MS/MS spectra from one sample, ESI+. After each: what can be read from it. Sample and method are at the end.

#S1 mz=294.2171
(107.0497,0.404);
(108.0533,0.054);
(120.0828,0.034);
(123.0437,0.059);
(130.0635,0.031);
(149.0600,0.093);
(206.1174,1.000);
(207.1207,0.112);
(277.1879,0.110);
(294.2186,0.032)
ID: Best ion formula, uncertain: C16H28N3O2+. RT = 230 s.
Chance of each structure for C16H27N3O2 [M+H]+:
  NCCCCNCCCNC(=O)CCc1ccc(O)cc1 (in silico) (15%)
  none of these (85%)
Assigned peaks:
  294.2186 = C16H28N3O2+ (precursor)
  206.1174 = C12H16NO2+ (C4H12N2 lost)
  149.0600 = C9H9O2+
  123.0437 = C7H7O2+
  107.0497 = C7H7O+

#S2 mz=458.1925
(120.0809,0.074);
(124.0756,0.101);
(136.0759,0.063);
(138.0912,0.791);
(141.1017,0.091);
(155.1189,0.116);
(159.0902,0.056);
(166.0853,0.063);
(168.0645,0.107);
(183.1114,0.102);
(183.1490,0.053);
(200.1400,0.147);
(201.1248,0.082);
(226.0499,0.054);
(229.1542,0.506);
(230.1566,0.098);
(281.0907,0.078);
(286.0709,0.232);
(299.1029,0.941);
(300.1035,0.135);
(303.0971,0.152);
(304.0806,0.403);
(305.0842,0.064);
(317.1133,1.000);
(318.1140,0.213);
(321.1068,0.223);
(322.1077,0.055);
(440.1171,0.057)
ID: Best ion formula, uncertain: C23H28N3O7+. RT = 226 s.
Assigned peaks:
  321.1068 = C15H17N2O6+
  317.1133 = C16H17N2O5+
  304.0806 = C15H14NO6+
  303.0971 = C15H15N2O5+
  299.1029 = C16H15N2O4+
  229.1542 = C11H21N2O3+
  226.0499 = C13H8NO3+
  201.1248 = C9H17N2O3+
  200.1400 = C9H18N3O2+
  183.1490 = C10H19N2O+
  183.1114 = C9H15N2O2+
  168.0645 = C8H10NO3+
  166.0853 = C9H12NO2+
  155.1189 = C8H15N2O+
  141.1017 = C7H13N2O+
  138.0912 = C8H12NO+
  136.0759 = C8H10NO+
  124.0756 = C7H10NO+

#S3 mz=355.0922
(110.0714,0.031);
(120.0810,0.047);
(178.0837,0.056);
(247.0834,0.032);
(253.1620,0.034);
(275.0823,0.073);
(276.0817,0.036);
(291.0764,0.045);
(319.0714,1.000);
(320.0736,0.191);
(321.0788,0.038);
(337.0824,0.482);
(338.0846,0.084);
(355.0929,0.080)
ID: Likely formula C18H14N2O6 ([M+H]+, ion C18H15N2O6+). RT = 226 s.
Chance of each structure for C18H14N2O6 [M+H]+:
  pyrazolofluostatin B, CC1(O)c2[nH]nc3c(O)c4c(c(c23)C(O)C1O)C(=O)c1cccc(O)c1-4 (17%)
  none of these (83%)
Assigned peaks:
  355.0929 = C18H15N2O6+ (precursor)
  337.0824 = C18H13N2O5+ (H2O lost)
  319.0714 = C18H11N2O4+ (2 H2O lost)
  291.0764 = C17H11N2O3+ (CH2O2 + H2O lost)
  275.0823 = C17H11N2O2+ (CH4O4 lost)

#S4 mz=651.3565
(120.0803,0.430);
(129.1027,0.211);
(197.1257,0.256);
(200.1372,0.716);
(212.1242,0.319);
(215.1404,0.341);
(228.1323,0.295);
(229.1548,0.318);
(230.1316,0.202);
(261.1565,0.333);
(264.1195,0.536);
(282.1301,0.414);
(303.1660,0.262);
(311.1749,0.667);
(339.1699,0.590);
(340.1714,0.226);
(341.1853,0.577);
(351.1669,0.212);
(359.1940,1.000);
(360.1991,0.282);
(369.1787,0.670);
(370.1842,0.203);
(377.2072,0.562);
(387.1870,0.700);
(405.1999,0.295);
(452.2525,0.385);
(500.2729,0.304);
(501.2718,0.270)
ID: Likely formula C32H50N4O10 ([M+H]+, ion C32H51N4O10+). Likely class: Carboxylic acids and derivatives. RT = 280 s.
Chance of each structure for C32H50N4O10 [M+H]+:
  CC(C)CC(NC(=O)C(Cc1ccccc1)NCC(=O)C(O)C(O)C(O)CO)C(=O)NC(CC(C)C)C(=O)N1CCCC1C(=O)O (in silico) (18%)
  none of these (82%)
Assigned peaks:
  500.2729 = C27H38N3O6+
  452.2525 = C20H38NO10+
  387.1870 = C16H27N4O7+
  303.1660 = C12H23N4O5+
  264.1195 = C9H18N3O6+
  261.1565 = C10H21N4O4+
  229.1548 = C11H21N2O3+
  215.1404 = C10H19N2O3+
  212.1242 = C6H18N3O5+
  197.1257 = C5H17N4O4+
  129.1027 = C6H13N2O+

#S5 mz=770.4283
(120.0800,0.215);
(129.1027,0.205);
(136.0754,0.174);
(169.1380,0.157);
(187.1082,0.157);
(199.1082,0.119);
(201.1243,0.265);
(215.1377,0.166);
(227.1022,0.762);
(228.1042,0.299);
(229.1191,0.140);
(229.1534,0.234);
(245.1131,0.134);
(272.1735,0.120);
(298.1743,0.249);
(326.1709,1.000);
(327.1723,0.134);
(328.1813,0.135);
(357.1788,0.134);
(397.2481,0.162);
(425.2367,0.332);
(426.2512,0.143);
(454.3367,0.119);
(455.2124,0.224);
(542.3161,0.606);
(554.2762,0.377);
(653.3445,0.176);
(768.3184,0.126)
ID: Likely formula C35H59N7O12 ([M+H]+, ion C35H60N7O12+). A better scan would help confirm this. RT = 272 s.
Assigned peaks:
  653.3445 = C31H49N4O11+
  272.1735 = C11H22N5O3+
  201.1243 = C9H17N2O3+
  199.1082 = C9H15N2O3+
  187.1082 = C8H15N2O3+
  136.0754 = C8H10NO+
  129.1027 = C6H13N2O+

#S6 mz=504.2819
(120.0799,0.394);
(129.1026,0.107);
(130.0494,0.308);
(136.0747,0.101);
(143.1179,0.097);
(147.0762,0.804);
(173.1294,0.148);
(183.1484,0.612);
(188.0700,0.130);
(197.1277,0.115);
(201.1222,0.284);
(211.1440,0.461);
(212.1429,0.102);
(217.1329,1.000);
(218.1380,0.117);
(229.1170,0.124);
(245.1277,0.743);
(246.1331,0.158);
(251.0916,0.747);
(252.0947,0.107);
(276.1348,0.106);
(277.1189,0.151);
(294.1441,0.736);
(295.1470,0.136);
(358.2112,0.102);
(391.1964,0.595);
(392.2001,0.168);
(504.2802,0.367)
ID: Likely formula C25H37N5O6 ([M+H]+, ion C25H38N5O6+). RT = 226 s.
Chance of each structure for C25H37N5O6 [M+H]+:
  CCC(C)C(N)C(=O)N1CCCC1C(=O)NC(Cc1ccccc1)C(=O)NC(CCC(N)=O)C(=O)O (in silico) (10%)
  CC(C)CC(N)C(=O)N1CCCC1C(=O)NC(Cc1ccccc1)C(=O)NC(CCC(N)=O)C(=O)O (in silico) (6%)
  none of these (84%)
Assigned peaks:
  504.2802 = C25H38N5O6+ (precursor)
  391.1964 = C19H27N4O5+
  277.1189 = C14H17N2O4+
  276.1348 = C14H18N3O3+
  212.1429 = C15H18N+
  211.1440 = C11H19N2O2+
  173.1294 = C8H17N2O2+
  147.0762 = C5H11N2O3+
  143.1179 = C7H15N2O+
  130.0494 = C5H8NO3+
  129.1026 = C6H13N2O+

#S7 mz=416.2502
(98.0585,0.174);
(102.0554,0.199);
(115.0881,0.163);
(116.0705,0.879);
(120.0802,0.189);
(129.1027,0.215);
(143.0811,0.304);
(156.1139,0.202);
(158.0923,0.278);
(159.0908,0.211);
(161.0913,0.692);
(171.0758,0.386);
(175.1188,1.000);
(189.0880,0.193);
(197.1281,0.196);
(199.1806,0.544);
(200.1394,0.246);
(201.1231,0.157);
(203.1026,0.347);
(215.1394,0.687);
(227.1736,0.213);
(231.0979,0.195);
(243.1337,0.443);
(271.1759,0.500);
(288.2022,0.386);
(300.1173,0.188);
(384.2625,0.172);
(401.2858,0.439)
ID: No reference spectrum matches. Formula: undetermined. Small ions: 161.0913 C6H13N2O3+, 116.0705 C5H10NO2+, 115.0881 C5H11N2O+, 102.0554 C4H8NO2+. RT = 221 s

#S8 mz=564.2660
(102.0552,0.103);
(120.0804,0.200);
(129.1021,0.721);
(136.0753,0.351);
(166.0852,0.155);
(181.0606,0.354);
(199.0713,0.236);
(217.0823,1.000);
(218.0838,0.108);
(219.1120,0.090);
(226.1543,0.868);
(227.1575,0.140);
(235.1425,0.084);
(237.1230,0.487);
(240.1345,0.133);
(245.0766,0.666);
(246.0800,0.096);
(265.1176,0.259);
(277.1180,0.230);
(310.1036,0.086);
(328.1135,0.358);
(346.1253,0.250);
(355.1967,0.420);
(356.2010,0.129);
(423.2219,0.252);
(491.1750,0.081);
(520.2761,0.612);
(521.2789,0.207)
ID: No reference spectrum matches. Formula: undetermined. Neutral losses: CO2 to 520.2761. Small ions: 102.0552 C4H8NO2+. RT = 238 s

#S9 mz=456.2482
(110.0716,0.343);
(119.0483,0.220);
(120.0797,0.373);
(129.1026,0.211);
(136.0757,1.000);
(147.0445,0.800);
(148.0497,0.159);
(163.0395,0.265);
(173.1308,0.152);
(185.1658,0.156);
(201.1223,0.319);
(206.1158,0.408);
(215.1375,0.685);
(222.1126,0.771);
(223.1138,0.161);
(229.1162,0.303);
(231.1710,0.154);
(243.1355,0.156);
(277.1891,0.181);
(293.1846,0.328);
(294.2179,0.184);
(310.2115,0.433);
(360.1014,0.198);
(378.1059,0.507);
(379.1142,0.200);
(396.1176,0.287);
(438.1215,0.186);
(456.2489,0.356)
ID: Likely formula C25H33N3O5 ([M+H]+, ion C25H34N3O5+). A better scan would help confirm this. RT = 217 s.
Assigned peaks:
  456.2489 = C25H34N3O5+ (precursor)
  310.2115 = C16H28N3O3+
  294.2179 = C16H28N3O2+
  293.1846 = C16H25N2O3+
  243.1355 = C11H19N2O4+
  231.1710 = C11H23N2O3+
  222.1126 = C12H16NO3+
  215.1375 = C10H19N2O3+
  201.1223 = C9H17N2O3+
  185.1658 = C10H21N2O+
  173.1308 = C8H17N2O2+
  163.0395 = C9H7O3+
  147.0445 = C9H7O2+
  136.0757 = C8H10NO+
  129.1026 = C6H13N2O+
  110.0716 = C5H8N3+

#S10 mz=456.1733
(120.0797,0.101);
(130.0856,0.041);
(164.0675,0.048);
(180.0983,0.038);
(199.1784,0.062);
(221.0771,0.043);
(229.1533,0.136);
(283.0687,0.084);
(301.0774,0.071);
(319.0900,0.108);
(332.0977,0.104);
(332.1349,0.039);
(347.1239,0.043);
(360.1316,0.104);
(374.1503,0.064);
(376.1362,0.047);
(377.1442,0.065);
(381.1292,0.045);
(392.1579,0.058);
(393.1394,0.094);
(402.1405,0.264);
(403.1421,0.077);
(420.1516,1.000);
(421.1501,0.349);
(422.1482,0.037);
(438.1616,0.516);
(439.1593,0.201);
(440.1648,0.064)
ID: Composition C23H26N3O7+; not identified further. A better scan would help confirm this. RT = 262 s

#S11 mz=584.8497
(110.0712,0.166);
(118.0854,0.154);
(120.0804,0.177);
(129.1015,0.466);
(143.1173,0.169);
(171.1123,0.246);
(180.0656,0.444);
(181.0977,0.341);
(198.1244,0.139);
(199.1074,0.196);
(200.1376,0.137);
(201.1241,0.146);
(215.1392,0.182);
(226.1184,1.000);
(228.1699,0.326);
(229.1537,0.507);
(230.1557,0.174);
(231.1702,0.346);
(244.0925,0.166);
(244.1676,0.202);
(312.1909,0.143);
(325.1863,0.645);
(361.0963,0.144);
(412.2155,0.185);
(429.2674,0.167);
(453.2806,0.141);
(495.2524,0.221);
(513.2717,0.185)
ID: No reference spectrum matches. Formula: undetermined. Small ions: 118.0854 C5H12NO2+. RT = 245 s

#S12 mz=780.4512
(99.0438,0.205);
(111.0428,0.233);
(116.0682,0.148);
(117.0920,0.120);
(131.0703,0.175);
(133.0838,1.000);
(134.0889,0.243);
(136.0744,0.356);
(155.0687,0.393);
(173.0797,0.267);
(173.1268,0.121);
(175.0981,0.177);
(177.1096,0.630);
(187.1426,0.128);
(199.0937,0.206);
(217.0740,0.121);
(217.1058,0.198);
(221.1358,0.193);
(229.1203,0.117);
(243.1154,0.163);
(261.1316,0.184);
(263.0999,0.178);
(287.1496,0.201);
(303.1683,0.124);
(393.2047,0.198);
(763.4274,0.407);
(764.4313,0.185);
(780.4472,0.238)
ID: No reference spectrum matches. Formula: undetermined. Neutral losses: NH3 to 763.4274. RT = 263 s

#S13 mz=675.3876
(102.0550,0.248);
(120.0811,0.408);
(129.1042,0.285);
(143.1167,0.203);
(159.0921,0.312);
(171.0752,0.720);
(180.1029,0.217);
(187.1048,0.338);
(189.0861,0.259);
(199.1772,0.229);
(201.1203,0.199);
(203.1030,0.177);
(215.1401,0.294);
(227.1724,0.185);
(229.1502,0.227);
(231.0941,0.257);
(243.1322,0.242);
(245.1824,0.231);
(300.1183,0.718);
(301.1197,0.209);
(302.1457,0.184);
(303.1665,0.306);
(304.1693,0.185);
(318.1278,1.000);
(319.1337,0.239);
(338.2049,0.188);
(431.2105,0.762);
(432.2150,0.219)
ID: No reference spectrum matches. Formula: undetermined. Small ions: 129.1042 C6H13N2O+, 102.0550 C4H8NO2+. RT = 280 s

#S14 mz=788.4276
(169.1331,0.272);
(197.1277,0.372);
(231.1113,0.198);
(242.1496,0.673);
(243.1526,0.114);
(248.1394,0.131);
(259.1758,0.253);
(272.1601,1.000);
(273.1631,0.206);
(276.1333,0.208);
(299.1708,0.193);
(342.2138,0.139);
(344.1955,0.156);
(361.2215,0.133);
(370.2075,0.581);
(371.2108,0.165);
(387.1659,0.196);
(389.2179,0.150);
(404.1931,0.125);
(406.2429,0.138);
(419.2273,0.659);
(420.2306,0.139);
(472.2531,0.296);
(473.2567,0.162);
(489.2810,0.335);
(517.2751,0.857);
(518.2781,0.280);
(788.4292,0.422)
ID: Best ion formula, uncertain: C37H58N9O10+. RT = 276 s.
Assigned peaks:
  788.4292 = C37H58N9O10+ (precursor)
  259.1758 = C11H23N4O3+
  169.1331 = C9H17N2O+

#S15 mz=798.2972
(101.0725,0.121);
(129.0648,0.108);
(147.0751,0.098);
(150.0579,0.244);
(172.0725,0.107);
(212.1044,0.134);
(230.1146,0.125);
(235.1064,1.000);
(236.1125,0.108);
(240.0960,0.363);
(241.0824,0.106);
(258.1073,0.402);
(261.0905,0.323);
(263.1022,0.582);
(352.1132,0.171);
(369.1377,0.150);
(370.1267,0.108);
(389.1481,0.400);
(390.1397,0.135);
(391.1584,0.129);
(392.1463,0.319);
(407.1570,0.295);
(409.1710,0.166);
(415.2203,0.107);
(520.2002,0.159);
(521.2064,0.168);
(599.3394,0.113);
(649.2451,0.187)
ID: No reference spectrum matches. Formula: undetermined. Small ions: 147.0751 C5H11N2O3+, 101.0725 C4H9N2O+. RT = 219 s

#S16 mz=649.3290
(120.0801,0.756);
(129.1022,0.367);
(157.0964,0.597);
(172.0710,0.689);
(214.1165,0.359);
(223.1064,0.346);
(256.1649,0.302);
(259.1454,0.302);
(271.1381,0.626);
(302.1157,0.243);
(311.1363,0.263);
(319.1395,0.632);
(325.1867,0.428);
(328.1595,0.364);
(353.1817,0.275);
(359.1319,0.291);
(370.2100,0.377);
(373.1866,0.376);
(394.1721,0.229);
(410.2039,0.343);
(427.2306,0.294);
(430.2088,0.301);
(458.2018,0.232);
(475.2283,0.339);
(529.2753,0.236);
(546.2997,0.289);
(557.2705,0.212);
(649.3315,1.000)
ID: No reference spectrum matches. Formula: undetermined. RT = 217 s

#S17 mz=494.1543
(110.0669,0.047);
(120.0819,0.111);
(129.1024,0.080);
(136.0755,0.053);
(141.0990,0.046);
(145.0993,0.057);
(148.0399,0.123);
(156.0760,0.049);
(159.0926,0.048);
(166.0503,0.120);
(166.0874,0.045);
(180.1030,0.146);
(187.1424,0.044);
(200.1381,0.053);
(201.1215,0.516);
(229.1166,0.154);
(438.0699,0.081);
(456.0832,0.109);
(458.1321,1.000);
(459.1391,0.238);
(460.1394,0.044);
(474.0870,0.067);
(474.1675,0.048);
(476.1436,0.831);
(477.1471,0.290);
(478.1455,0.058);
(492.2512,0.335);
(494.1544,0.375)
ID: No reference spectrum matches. Formula: undetermined. Neutral losses: H2O to 476.1436, 2 H2O to 458.1321. RT = 284 s

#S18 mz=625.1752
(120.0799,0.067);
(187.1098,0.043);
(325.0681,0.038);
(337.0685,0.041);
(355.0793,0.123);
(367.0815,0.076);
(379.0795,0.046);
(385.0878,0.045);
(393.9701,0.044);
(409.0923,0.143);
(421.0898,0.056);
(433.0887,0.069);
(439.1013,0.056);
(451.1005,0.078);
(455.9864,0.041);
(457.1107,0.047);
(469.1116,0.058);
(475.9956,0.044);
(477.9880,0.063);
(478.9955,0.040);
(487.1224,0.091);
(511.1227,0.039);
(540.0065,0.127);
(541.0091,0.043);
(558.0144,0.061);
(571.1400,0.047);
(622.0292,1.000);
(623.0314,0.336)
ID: Composition C28H33O16+; not identified further. Some main peaks are unassigned, so the spectrum may be mixed. RT = 217 s

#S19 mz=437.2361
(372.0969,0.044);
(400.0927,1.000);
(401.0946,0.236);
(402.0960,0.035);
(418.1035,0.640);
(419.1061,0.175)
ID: Best ion formula, uncertain: C18H38NaO10+. A better scan would help confirm this. Some main peaks are unassigned, so the spectrum may be mixed. RT = 274 s

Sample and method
Organisms in the study include: Homo sapiens, Rattus norvegicus
Mass spectrometer: maXis
Preparation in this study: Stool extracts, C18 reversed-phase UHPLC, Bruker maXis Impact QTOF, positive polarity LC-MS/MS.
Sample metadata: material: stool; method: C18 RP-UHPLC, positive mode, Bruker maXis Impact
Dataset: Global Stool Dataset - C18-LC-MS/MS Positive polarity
Keywords: Stool
